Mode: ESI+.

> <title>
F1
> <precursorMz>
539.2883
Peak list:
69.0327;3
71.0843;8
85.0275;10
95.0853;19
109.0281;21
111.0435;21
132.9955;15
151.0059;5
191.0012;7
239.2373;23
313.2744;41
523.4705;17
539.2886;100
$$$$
By mass alone: 109.0281 C6H5O2+, 95.0853 C7H11+, 85.0275 C4H5O2+. Formula candidates: C25H49O8P2+, score 0.20. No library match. Elutes at 995 s.

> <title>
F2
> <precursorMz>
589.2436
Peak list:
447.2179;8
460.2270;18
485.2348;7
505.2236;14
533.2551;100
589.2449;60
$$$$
Formula candidates: C22H41N2O16+, score 0.28. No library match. Elutes at 1003 s.

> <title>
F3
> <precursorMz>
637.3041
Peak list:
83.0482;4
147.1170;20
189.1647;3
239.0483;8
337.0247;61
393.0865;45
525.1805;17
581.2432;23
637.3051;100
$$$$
[M+H]+ of C33H50O8P2; best candidate, uncertain: CC(C)(C)c1ccc(OP2(=O)OCC3(CO2)COP(=O)(Oc2ccc(C(C)(C)C)cc2C(C)(C)C)OC3)c(C(C)(C)C)c1. Elutes at 1006 s.
Annotated peaks: m/z 637.3051 C33H51O8P2+ (precursor); m/z 581.2432 C29H43O8P2+ loss of C4H8; m/z 525.1805 C25H35O8P2+; m/z 393.0865 C15H23O8P2+; m/z 337.0247 C18H10O5P+; m/z 147.1170 C11H15+; m/z 83.0482 C5H7O+
Ranked candidates for C33H50O8P2 [M+H]+: 0.63 CC(C)(C)c1ccc(OP2(=O)OCC3(CO2)COP(=O)(Oc2ccc(C(C)(C)C)cc2C(C)(C)C)OC3)c(C(C)(C)C)c1; 0.37 something else

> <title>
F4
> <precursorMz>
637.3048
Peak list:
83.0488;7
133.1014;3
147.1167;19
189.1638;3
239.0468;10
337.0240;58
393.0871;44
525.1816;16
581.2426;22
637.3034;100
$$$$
[M+H]+ of C33H50O8P2; best candidate, uncertain: CC(C)(C)c1ccc(OP2(=O)OCC3(CO2)COP(=O)(Oc2ccc(C(C)(C)C)cc2C(C)(C)C)OC3)c(C(C)(C)C)c1. Elutes at 1009 s.
Annotated peaks: m/z 637.3034 C33H51O8P2+ (precursor); m/z 581.2426 C29H43O8P2+ loss of C4H8; m/z 525.1816 C25H35O8P2+; m/z 393.0871 C15H23O8P2+; m/z 239.0468 C11H12O4P+; m/z 189.1638 C14H21+; m/z 147.1167 C11H15+; m/z 133.1014 C10H13+; m/z 83.0488 C5H7O+
Ranked candidates for C33H50O8P2 [M+H]+: 0.63 CC(C)(C)c1ccc(OP2(=O)OCC3(CO2)COP(=O)(Oc2ccc(C(C)(C)C)cc2C(C)(C)C)OC3)c(C(C)(C)C)c1; 0.37 something else

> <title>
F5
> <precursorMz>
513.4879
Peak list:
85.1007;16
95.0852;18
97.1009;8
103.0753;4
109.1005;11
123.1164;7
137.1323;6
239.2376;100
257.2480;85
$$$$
Composition C32H65O4+; not identified further. Class: Fatty Acyls. Elutes at 1015 s.
Annotated peaks: m/z 257.2480 C16H33O2+; m/z 137.1323 C10H17+; m/z 123.1164 C9H15+; m/z 109.1005 C8H13+; m/z 103.0753 C5H11O2+; m/z 97.1009 C7H13+; m/z 95.0852 C7H11+; m/z 85.1007 C6H13+

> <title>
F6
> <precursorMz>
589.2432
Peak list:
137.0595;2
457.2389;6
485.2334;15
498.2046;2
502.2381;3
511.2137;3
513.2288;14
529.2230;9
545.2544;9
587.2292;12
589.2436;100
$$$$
Mass differences fit CO2 to 545.2544, C2H4O2 to 529.2230. No formula scored well. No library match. Elutes at 1020 s.

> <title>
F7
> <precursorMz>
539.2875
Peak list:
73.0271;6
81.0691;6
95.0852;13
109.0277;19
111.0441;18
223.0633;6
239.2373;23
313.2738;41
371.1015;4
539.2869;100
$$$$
By mass alone: 111.0441 C6H7O2+, 95.0852 C7H11+, 81.0691 C6H9+. No formula scored well. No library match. Elutes at 1021 s.

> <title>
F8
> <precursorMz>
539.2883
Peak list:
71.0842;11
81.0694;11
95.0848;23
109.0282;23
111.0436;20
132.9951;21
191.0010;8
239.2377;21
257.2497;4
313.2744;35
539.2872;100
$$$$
By mass alone: 109.0282 C6H5O2+, 95.0848 C7H11+, 81.0694 C6H9+. No formula scored well. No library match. Elutes at 1023 s.

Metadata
Source: Acanthophora
MS platform: impact II
Preparation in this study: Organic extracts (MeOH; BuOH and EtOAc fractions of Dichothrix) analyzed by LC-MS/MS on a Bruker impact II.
Title: Sea Urchin Feeding studies
Tags: cyanobacteria, algae, sea urchin, molassamide, dictyol B
Accession: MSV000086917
